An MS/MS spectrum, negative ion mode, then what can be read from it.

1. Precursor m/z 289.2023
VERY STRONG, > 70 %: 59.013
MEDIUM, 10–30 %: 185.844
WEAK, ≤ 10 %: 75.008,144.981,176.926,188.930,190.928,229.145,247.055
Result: Best ion formula, uncertain: C15H29O5-.
Peak assignments: 59.013 C2H3O2-; 75.008 C2H3O3-; 229.145 C12H21O4- (C3H8O lost)
